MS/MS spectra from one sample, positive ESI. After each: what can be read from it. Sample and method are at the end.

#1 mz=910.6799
55.009 5
59.050 11 C3H7O+
132.075 6
133.086 9
171.138 100 C10H19O2+
227.201 10 C14H27O2+
309.278 57 C20H37O2+
310.280 9
431.686 8
721.312 8
Assignment: Best ion formula, uncertain: C48H96NO14+. It comes off at 9.4 min.
Possible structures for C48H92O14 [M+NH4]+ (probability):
CCCCCCCCC=CCCCCCCCC(=O)OCCOCCOCCOCCOCCOCCOCCOCCOCCOCCOCCOC(=O)CCCCCCC (in silico): 0.12
other: 0.88

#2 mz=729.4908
59.050 26 C3H7O+
121.102 7
151.016 7 C6H8KO2+
156.020 7
724.466 8
729.494 100 C38H74KO10+ precursor
Assignment: Likely formula C38H74O10 ([M+K]+, ion C38H74KO10+). This ion alone may not settle the call. It comes off at 9.4 min.

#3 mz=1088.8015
57.070 5 C4H9+
71.086 4 C5H11+
73.029 2
73.065 1
81.070 3
83.086 2
85.101 2
87.044 2
89.060 5 C4H9O2+
95.085 3
133.086 3
199.169 32 C12H23O2+
200.173 2
227.201 100 C14H27O2+
228.204 4
255.232 95 C16H31O2+
256.236 5
283.263 28 C18H35O2+
284.265 1
Assignment: Best ion formula, uncertain: C56H114NO18+. It comes off at 9.5 min.
Possible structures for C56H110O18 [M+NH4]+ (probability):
CCCCCCCCCCCCCC(=O)OCCOCCOCCOCCOCCOCCOCCOCCOCCOCCOCCOCCOCCOCCOCCOC(=O)CCCCCCCCCCC (in silico): 0.18
other: 0.82

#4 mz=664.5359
57.070 2
71.086 1
95.086 1
171.138 21 C10H19O2+
199.169 15 C12H23O2+
227.201 100 C14H27O2+
228.204 6
255.232 14 C16H31O2+
256.235 1
283.263 19 C18H35O2+
284.266 2
Assignment: [M+NH4]+ of C36H70O9; a weak lead is CCCCCCCCCCCCCCCC(=O)OCCOCCOCCOCCOCCOCCOC(=O)CCCCCCC or something close to it. Likely class: Fatty Acyls. It comes off at 9.5 min.
Possible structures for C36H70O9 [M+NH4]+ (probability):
CCCCCCCCCCCCCCCC(=O)OCCOCCOCCOCCOCCOCCOC(=O)CCCCCCC: 0.29
CCCCCCCCCCCC(=O)OCCOCCOCCOCCOCCOCCOC(=O)CCCCCCCCCCC: 0.28
CCCCCCCCCCCCCC(=O)OCCOCCOCCOCCOCCOCCOC(=O)CCCCCCCCC (in silico): 0.04
other: 0.39

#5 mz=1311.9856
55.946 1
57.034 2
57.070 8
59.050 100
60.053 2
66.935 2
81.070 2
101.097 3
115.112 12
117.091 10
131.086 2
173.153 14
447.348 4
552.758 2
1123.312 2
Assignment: Low-mass fragments fit 115.112 C7H15O+, 59.050 C3H7O+, 57.070 C4H9+. It comes off at 9.4 min.

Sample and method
Organism or sample type: Homo sapiens
Acquired on: Q Exactive
Study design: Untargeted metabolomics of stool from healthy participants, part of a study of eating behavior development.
Method: C18 RP-UHPLC, Q Exactive, positive mode
Material: stool
Extract: ethanol-water (9:1)
Clinical group: healthy
Dataset: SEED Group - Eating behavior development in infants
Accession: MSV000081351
